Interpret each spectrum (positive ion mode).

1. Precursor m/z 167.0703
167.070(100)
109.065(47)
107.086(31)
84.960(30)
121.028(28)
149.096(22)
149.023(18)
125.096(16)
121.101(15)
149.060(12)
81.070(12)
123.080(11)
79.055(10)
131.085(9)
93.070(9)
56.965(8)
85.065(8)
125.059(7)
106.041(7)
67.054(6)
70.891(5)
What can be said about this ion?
Precursor loses H2O to 149.060, CO2 to 123.080, C2H6O to 121.028, C3H2O3 to 81.070. Peaks explained: 149.060 C9H9O2+, 123.080 C8H11O+, 121.028 C7H5O2+, 109.065 C7H9O+, 81.070 C6H9+, 79.055 C6H7+. Ion C9H11O3+, likely [M+H]+ of C9H10O3; structure open. Estimated probability 0.83. Retention time: 1.4 min.
Structure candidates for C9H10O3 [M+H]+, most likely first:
0.09 4-Methoxybenzyl formate, COc1ccc(COC=O)cc1
0.07 3-(4-hydroxyphenyl)propionic acid, O=C(O)CCc1ccc(O)cc1
0.03 COC(C(=O)O)c1ccccc1
0.81 something else

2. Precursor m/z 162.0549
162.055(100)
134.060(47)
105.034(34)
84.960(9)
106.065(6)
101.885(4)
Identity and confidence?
Precursor loses CO to 134.060. Ion C9H8NO2+, likely [M+H]+ of C9H7NO2; structure open. Estimated probability 0.90. Retention time: 1.4 min.
Structure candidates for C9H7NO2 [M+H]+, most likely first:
0.11 2-phenyloxazol-5(4H)-one, O=C1CN=C(c2ccccc2)O1
0.06 4a,5-dihydroisoquinoline-4,6-dione, O=C1C=CC2=CN=CC(=O)C2C1
0.05 2,7b-dihydro-1aH-oxireno[2,3-c]isoquinolin-3-one, O=C1NC2OC2c2ccccc21
0.04 N-Methylphthalimide, CN1C(=O)c2ccccc2C1=O
0.74 something else

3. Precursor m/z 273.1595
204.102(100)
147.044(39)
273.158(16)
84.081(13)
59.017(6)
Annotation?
Fragment formulas: 204.102 C12H14NO2+, 147.044 C9H7O2+, 84.081 C5H10N+. Ion C16H21N2O2+, likely [M+H]+ of C16H20N2O2; structure open. Estimated probability 0.83. Retention time: 1.5 min.

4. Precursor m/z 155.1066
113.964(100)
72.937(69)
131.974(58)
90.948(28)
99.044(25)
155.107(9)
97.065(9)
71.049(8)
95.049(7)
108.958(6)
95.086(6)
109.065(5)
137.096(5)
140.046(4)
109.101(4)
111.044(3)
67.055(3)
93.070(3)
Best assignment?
Precursor loses C4H8 to 99.044. Fragment formulas: 109.065 C7H9O+, 99.044 C5H7O2+, 97.065 C6H9O+, 95.086 C7H11+, 95.049 C6H7O+, 71.049 C4H7O+. Ion C9H15O2+, likely [M+H]+ of C9H14O2; structure open. Much of the strong signal is not assigned to this ion. Retention time: 1.4 min.

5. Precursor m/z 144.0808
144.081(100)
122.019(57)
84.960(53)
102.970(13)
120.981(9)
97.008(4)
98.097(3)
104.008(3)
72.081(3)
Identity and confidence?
Composition C10H10N+; not identified further. A better scan would help confirm this. Much of the strong signal is not assigned to this ion. Retention time: 1.6 min.

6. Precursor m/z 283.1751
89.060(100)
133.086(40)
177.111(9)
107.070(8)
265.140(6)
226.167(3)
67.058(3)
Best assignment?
Assigned ions: 177.111 C8H17O4+, 133.086 C6H13O3+, 107.070 C4H11O3+, 89.060 C4H9O2+. [M+H]+ of C12H26O7, probably Hexaethylene glycol, OCCOCCOCCOCCOCCOCCO. Likely class: Organooxygen compounds. Estimated probability 0.82. Retention time: 1.5 min.
Structure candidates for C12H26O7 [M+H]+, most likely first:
0.82 Hexaethylene glycol, OCCOCCOCCOCCOCCOCCO
0.18 something else

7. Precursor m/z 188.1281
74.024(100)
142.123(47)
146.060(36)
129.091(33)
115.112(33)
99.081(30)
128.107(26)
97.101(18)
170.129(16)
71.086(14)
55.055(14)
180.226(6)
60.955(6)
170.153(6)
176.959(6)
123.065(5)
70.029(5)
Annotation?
Precursor loses CH2O2 to 142.123, C2H4O2 to 128.107. Fragment formulas: 142.123 C8H16NO+, 129.091 C7H13O2+, 74.024 C2H4NO2+. Tentatively 2-amino-4-oxononanoic acid, CCCCCC(=O)CC(N)C(=O)O (C9H17NO3, [M+H]+). Likely class: Carboxylic acids and derivatives. Estimated probability 0.66. Retention time: 1.6 min.
Structure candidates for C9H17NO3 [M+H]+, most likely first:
0.66 2-amino-4-oxononanoic acid, CCCCCC(=O)CC(N)C(=O)O
0.34 something else

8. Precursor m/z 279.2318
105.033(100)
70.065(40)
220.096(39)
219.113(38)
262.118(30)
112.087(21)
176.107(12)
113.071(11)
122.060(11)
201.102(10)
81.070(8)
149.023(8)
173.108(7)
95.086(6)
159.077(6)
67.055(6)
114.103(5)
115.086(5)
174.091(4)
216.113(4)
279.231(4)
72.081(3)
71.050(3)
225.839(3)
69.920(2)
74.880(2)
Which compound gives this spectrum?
By mass alone: 95.086 C7H11+, 81.070 C6H9+, 70.065 C4H8N+. Commonly read as 70.065 (proline immonium), though other structures fit. Formula: undetermined. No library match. Retention time: 1.3 min.

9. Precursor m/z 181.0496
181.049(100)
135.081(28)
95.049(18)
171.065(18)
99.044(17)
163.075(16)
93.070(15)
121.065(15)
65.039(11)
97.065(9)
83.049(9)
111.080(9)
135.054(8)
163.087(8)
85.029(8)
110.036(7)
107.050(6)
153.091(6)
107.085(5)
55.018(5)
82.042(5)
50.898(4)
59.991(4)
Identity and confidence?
Precursor loses C2H2O3 to 107.050, C3H2O3 to 95.049. Main product ions: 99.044 C5H7O2+, 97.065 C6H9O+, 95.049 C6H7O+, 93.070 C7H9+, 83.049 C5H7O+, 65.039 C5H5+. Composition C9H9O4+; not identified further. Estimated probability 1.00. Retention time: 1.4 min.

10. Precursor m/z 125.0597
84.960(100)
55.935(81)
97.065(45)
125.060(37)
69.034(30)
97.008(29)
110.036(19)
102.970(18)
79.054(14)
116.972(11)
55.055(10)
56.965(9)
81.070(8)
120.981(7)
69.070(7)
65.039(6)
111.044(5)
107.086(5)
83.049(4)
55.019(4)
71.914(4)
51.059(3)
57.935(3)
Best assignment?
Precursor loses CO to 97.065, CH2O2 to 79.054. Peaks explained: 97.065 C6H9O+, 79.054 C6H7+, 69.034 C4H5O+, 55.055 C4H7+. Composition C7H9O2+; not identified further. Much of the strong signal is not assigned to this ion. Retention time: 1.4 min.

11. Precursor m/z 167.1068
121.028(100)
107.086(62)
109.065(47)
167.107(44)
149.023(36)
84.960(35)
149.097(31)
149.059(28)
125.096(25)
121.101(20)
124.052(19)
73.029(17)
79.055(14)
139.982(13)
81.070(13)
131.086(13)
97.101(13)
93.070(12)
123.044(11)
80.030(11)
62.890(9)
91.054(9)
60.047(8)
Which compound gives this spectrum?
Precursor loses H2O to 149.097, C2H2O to 125.096, CH2O2 to 121.101, C2H4O2 to 107.086. Peaks explained: 149.097 C10H13O+, 125.096 C8H13O+, 109.065 C7H9O+, 107.086 C8H11+. Ion C10H15O2+, likely [M+H]+ of C10H14O2; structure open. Estimated probability 0.77. Retention time: 1.5 min.

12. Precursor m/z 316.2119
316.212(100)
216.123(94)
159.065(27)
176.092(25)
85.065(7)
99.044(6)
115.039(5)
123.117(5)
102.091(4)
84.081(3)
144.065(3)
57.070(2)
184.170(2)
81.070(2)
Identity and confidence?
Assigned ions: 216.123 C10H18NO4+, 176.092 C7H14NO4+, 159.065 C7H11O4+, 85.065 C5H9O+. Tentatively COC(=O)CCC(=O)OCCN1C(C)(C)CC(O)CC1(C)C (C16H29NO5, [M+H]+). Estimated probability 0.66. Retention time: 1.5 min.
Structure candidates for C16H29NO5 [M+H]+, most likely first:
0.66 COC(=O)CCC(=O)OCCN1C(C)(C)CC(O)CC1(C)C
0.06 C=C(CC(=O)OC)OOCCN1C(C)(C)CC(O)CC1(C)C
0.03 COC(=O)CCC(=O)OCCN1C(C)(C)CCC(O)C1(C)C
0.25 something else

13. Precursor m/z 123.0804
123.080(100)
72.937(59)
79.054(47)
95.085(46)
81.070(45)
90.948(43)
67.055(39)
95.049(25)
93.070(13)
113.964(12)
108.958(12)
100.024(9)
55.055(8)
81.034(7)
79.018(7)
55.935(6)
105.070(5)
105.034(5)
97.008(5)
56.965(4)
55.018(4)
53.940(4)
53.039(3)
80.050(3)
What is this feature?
Precursor loses CO to 95.085, C2H4 to 95.049, CH2O to 93.070, C2H2O to 81.070. Composition C8H11O+; not identified further. Estimated probability 1.00. Retention time: 1.5 min.

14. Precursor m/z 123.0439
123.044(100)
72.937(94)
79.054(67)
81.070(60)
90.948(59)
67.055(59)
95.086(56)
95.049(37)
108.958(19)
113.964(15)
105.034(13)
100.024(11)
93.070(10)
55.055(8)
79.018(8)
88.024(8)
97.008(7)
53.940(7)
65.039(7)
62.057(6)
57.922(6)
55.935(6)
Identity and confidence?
Precursor loses H2O to 105.034, CO to 95.049, CO2 to 79.054. Fragment formulas: 95.049 C6H7O+, 79.054 C6H7+, 67.055 C5H7+. Ion C7H7O2+, likely [M+H]+ of C7H6O2; structure open. Retention time: 1.6 min.

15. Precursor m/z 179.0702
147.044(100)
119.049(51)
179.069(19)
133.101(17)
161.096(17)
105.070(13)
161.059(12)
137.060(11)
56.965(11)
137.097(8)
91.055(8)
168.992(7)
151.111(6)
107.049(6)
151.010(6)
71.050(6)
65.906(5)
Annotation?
Precursor loses H2O to 161.059, CH4O to 147.044, C2H4O2 to 119.049, C2H2O3 to 105.070. Tentatively Methyl 4-hydroxycinnamate, COC(=O)C=Cc1ccc(O)cc1 (C10H10O3, [M+H]+). Estimated probability 0.63. Retention time: 1.6 min.
Structure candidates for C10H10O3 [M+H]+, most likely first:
0.63 Methyl 4-hydroxycinnamate, COC(=O)C=Cc1ccc(O)cc1
0.04 methyl (2E)-3-(3-hydroxyphenyl)acrylate, COC(=O)C=Cc1cccc(O)c1
0.33 something else

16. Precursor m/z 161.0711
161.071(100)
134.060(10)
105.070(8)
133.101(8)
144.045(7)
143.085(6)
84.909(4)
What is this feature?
Precursor loses NH3 to 144.045, HCN to 134.060. Peaks explained: 144.045 C9H6NO+, 134.060 C8H8NO+, 105.070 C8H9+. Ion C9H9N2O+, likely [M+H]+ of C9H8N2O; structure open. Estimated probability 0.84. Retention time: 1.6 min.
Structure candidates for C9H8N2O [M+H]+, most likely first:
0.07 6-amino-8aH-isoquinolin-1-one, NC1=CC2=CC=NC(=O)C2C=C1
0.05 4-phenyl-1,2-oxazol-5-amine, Nc1oncc1-c1ccccc1
0.03 Nc1cc2c(O)cccc2cn1 (in silico)
0.85 something else

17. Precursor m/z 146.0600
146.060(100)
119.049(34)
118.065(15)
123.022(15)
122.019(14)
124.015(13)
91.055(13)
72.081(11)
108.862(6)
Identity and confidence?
Precursor loses HCN to 119.049, CO to 118.065. Composition C9H8NO+; not identified further. Likely class: Indoles and derivatives. A better scan would help confirm this. Estimated probability 0.98. Retention time: 1.4 min.

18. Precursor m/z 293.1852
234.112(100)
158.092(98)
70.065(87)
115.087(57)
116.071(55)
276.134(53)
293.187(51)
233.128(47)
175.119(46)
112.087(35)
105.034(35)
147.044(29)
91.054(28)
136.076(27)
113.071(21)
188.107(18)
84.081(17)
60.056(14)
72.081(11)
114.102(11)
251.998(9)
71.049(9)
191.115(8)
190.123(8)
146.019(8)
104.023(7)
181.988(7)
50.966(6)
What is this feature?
Precursor loses C3H9N to 234.112. By mass alone: 116.071 C5H10NO2+, 115.087 C5H11N2O+, 70.065 C4H8N+. Commonly read as 70.065 (proline immonium), though other structures fit. Formula: undetermined. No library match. Retention time: 1.4 min.

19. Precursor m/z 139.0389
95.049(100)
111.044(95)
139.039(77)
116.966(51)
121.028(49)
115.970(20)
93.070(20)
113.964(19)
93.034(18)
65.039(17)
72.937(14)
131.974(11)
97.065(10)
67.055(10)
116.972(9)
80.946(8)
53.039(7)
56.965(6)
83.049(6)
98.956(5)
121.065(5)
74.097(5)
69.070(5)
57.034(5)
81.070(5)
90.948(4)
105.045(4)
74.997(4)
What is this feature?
Precursor loses H2O to 121.028, CO to 111.044, CO2 to 95.049, CH2O2 to 93.034. Peaks explained: 111.044 C6H7O2+, 95.049 C6H7O+. Ion C7H7O3+, likely [M+H]+ of C7H6O3; structure open. Estimated probability 0.81. Retention time: 1.4 min.
Structure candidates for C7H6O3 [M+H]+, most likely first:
0.37 3,4-Dihydroxybenzaldehyde, O=Cc1ccc(O)c(O)c1
0.11 2,5-Dihydroxybenzaldehyde, O=Cc1cc(O)ccc1O
0.10 2,3-Dihydroxybenzaldehyde, O=Cc1cccc(O)c1O
0.04 3,5-Dihydroxybenzaldehyde, O=Cc1cc(O)cc(O)c1
0.38 something else

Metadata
Source given for the study: environmental samples
MS platform: Q Exactive
Method: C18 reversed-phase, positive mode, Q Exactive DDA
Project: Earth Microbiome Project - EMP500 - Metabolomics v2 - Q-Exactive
